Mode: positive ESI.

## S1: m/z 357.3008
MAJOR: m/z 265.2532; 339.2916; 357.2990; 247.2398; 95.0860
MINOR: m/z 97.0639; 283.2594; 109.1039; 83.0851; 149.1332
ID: Composition C21H41O4+; not identified further. A better scan would help confirm this. (p = 0.98). Eluted at 9.4 min.
Fragment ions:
  83.0851: C6H11+
  95.0860: C7H11+
  149.1332: C11H17+
  265.2532: C18H33O+ loss of C3H8O3
  339.2916: C21H39O3+ loss of H2O
  357.2990: C21H41O4+ precursor

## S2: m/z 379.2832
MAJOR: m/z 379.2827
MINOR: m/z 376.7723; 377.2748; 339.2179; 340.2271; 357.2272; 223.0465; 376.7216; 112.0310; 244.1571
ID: Best ion formula, uncertain: C21H40NaO4+. A better scan would help confirm this. Eluted at 9.4 min.

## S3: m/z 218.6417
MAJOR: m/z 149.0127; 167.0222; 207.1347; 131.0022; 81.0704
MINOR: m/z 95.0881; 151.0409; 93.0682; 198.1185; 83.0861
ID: No annotation. Eluted at 9.4 min.

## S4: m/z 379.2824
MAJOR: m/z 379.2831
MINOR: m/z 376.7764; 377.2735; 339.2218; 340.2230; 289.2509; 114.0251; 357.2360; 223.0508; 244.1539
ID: Best ion formula, uncertain: C21H40NaO4+. A better scan would help confirm this. Eluted at 9.4 min.

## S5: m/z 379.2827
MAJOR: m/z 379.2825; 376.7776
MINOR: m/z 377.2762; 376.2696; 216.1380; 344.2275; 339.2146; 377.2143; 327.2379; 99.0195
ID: Best ion formula, uncertain: C21H40NaO4+. A better scan would help confirm this. Eluted at 9.4 min.

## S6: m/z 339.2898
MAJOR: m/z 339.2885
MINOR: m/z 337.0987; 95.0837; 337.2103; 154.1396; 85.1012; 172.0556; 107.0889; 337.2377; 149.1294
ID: Composition C21H39O3+; not identified further. A better scan would help confirm this. Eluted at 9.4 min.

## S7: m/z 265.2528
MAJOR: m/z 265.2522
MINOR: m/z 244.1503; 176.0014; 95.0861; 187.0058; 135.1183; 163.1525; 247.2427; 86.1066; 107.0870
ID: C18H33O+; most likely C18H32O as [M+H]+. No structure assigned. Eluted at 9.4 min.

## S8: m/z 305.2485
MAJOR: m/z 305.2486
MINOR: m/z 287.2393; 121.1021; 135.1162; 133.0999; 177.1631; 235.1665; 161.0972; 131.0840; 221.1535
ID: Composition C20H33O2+; not identified further. Eluted at 9.4 min.

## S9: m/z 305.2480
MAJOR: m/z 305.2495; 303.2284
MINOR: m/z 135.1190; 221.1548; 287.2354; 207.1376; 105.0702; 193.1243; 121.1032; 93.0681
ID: Composition C20H33O2+; not identified further. Eluted at 9.5 min.

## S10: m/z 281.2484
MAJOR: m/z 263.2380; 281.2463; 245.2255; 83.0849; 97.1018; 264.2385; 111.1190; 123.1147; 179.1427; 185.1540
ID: Mass differences fit H2O to 263.2380. Low-mass fragments fit 97.1018 C7H13+, 83.0849 C6H11+. Eluted at 9.5 min.

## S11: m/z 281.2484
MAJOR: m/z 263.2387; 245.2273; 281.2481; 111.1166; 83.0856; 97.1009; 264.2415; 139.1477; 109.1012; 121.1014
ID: C18H33O2+; most likely C18H32O2 as [M+H]+. No structure assigned. (p = 0.82). Eluted at 9.5 min.
Fragment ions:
  83.0856: C6H11+ loss of C12H22O2
  97.1009: C7H13+ loss of C11H20O2
  109.1012: C8H13+ loss of C10H20O2
  111.1166: C8H15+ loss of C10H18O2
  121.1014: C9H13+ loss of C9H20O2
  139.1477: C10H19+ loss of C8H14O2
  245.2273: C18H29+ loss of 2 H2O
  263.2387: C18H31O+ loss of H2O
  281.2481: C18H33O2+ precursor

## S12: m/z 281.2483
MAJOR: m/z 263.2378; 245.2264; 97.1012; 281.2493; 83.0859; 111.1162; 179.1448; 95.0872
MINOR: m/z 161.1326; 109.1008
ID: A weak lead: FA 18:2, C18H32O2, [M+H]+. A better scan would help confirm this. (p = 0.52). Eluted at 9.5 min.
Fragment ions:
  83.0859: C6H11+ loss of C12H22O2
  97.1012: C7H13+ loss of C11H20O2
  109.1008: C8H13+ loss of C10H20O2
  111.1162: C8H15+ loss of C10H18O2
  245.2264: C18H29+ loss of 2 H2O
  263.2378: C18H31O+ loss of H2O
  281.2493: C18H33O2+ precursor

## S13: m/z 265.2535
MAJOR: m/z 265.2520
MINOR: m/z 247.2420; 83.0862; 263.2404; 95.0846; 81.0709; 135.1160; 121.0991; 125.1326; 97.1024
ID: Composition C18H33O+; not identified further. Eluted at 9.5 min.

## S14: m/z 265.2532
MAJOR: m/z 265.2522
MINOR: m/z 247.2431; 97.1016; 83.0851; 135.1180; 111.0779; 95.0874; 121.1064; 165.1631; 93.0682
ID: Likely the lipid FA 18:1 (C18H34O2, [M+H-H2O]+). Eluted at 9.6 min.

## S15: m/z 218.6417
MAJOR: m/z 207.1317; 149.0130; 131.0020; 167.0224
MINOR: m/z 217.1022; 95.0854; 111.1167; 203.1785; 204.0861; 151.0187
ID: Unassigned. Eluted at 9.6 min.

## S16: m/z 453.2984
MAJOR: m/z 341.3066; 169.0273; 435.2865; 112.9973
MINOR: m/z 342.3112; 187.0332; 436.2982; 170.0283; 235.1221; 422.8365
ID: [M+H]+ of C22H45O7P; probably CCCCCCCCCCCCCCCCCC(=O)OCC(O)COP(=O)(O)OC or a near isomer. A better scan would help confirm this. (p = 0.79). Eluted at 9.7 min.
Candidates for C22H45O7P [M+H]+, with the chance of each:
  CCCCCCCCCCCCCCCCCC(=O)OCC(O)COP(=O)(O)OC 0.79
  something else 0.21
Fragment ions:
  169.0273: C4H10O5P+
  341.3066: C21H41O3+ loss of CH5O4P
  435.2865: C22H44O6P+ loss of H2O

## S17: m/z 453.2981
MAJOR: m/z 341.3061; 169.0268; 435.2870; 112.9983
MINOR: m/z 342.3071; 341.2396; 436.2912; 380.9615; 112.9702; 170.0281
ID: [M+H]+ of C22H45O7P; a weak lead is CCCCCCCCCCCCCCCCCC(=O)OCC(O)COP(=O)(O)OC or something close to it. A better scan would help confirm this. (p = 0.68). Eluted at 9.7 min.
Candidates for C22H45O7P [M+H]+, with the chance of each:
  CCCCCCCCCCCCCCCCCC(=O)OCC(O)COP(=O)(O)OC 0.68
  something else 0.32
Fragment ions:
  169.0268: C4H10O5P+
  341.3061: C21H41O3+ loss of CH5O4P
  435.2870: C22H44O6P+ loss of H2O

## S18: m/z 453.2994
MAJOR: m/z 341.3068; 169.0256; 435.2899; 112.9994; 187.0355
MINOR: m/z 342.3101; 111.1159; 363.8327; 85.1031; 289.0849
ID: [M+H]+ of C22H45O7P; probably CCCCCCCCCCCCCCCCCC(=O)OCC(O)COP(=O)(O)OC or a near isomer. A better scan would help confirm this. (p = 0.79). Eluted at 9.7 min.
Candidates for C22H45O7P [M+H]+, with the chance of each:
  CCCCCCCCCCCCCCCCCC(=O)OCC(O)COP(=O)(O)OC 0.79
  something else 0.21
Fragment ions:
  112.9994: CH6O4P+
  169.0256: C4H10O5P+
  341.3068: C21H41O3+ loss of CH5O4P
  435.2899: C22H44O6P+ loss of H2O

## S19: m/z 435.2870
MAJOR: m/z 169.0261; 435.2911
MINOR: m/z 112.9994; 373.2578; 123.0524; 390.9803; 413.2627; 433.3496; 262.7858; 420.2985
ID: Best ion formula, uncertain: C22H44O6P+. Another ion of the same compound would help confirm this. (p = 0.67). Eluted at 9.7 min.
Fragment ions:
  112.9994: CH6O4P+
  169.0261: C4H10O5P+
  435.2911: C22H44O6P+ precursor

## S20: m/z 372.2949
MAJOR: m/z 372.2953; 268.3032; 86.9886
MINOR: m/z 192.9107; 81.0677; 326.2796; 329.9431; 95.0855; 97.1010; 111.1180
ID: Low-mass fragments fit 97.1010 C7H13+, 95.0855 C7H11+. Eluted at 9.7 min.

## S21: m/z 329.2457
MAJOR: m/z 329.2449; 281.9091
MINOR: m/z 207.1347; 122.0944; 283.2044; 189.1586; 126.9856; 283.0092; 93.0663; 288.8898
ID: Composition C20H34NaO2+; not identified further. Another ion of the same compound would help confirm this. Eluted at 9.9 min.

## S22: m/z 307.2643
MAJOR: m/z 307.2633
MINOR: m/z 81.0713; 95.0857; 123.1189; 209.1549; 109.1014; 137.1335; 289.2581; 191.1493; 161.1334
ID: Composition C20H35O2+; not identified further. Eluted at 9.9 min.

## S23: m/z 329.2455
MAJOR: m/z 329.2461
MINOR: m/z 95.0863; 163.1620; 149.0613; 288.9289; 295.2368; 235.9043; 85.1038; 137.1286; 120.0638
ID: Composition C20H34NaO2+; not identified further. Another ion of the same compound would help confirm this. Eluted at 9.9 min.

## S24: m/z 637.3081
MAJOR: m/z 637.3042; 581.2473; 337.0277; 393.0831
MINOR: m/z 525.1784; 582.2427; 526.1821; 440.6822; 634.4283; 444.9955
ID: Mass differences fit C4H8 to 581.2473. Eluted at 9.9 min.

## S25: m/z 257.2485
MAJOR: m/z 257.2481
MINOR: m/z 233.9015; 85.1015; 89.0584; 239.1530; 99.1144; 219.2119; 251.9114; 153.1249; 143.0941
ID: Best ion formula, uncertain: C16H33O2+. May be an in-source fragment. Eluted at 10.0 min.

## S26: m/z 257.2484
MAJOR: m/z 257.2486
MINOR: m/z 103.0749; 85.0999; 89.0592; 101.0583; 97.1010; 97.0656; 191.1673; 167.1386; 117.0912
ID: Composition C16H33O2+; not identified further. May be an in-source fragment. Eluted at 10.0 min.

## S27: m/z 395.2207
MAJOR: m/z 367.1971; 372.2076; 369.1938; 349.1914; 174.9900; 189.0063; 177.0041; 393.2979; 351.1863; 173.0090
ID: Likely iron adduct ion: FeC17H38N3O2Na+. (p = 0.70). Eluted at 10.0 min.

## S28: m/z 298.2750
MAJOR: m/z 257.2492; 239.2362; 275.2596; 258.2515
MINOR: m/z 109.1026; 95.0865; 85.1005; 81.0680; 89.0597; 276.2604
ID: Composition C18H36NO2+; not identified further. A better scan would help confirm this. Eluted at 10.0 min.

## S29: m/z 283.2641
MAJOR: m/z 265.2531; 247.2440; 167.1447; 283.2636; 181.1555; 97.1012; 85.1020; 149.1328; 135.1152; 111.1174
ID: Composition C18H35O2+; not identified further. A better scan would help confirm this. Eluted at 10.2 min.

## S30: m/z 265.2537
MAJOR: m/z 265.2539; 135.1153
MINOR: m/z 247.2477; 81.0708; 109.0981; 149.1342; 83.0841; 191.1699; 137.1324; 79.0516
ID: Composition C18H33O+; not identified further. Eluted at 10.2 min.

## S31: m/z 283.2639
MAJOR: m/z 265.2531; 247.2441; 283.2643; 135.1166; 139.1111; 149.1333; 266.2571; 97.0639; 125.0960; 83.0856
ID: Composition C18H35O2+; not identified further. A better scan would help confirm this. (p = 0.98). Eluted at 10.2 min.
Fragment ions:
  83.0856: C6H11+
  125.0960: C8H13O+ loss of C10H22O
  135.1166: C10H15+ loss of C8H20O2
  139.1111: C9H15O+ loss of C9H20O
  149.1333: C11H17+ loss of C7H18O2
  265.2531: C18H33O+ loss of H2O
  283.2643: C18H35O2+ precursor

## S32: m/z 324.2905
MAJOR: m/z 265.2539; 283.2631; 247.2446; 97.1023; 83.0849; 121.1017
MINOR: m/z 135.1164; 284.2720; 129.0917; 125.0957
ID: Best ion formula, uncertain: C20H38NO2+. (p = 0.64). Eluted at 10.2 min.
Fragment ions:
  83.0849: C6H11+
  97.1023: C7H13+
  121.1017: C9H13+
  125.0957: C8H13O+ loss of C12H25NO
  129.0917: C7H13O2+ loss of C13H25N
  135.1164: C10H15+ loss of C10H23NO2
  265.2539: C18H33O+ loss of C2H5NO
  283.2631: C18H35O2+ loss of C2H3N

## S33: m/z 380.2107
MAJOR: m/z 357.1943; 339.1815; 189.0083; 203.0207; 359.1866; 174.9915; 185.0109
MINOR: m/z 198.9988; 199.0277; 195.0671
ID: Reads as metal adduct ion. (p = 0.67). Eluted at 10.2 min.

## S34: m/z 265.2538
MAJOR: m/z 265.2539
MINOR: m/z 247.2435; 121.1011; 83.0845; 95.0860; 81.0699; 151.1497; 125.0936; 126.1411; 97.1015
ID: Composition C18H33O+; not identified further. Eluted at 10.2 min.

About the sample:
Organism or sample type: Mus musculus
MS platform: maXis
Preparation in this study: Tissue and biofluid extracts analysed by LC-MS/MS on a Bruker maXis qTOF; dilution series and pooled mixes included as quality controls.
Sample metadata: material: small intestine; treatment: saline, Streptococcus
Dataset: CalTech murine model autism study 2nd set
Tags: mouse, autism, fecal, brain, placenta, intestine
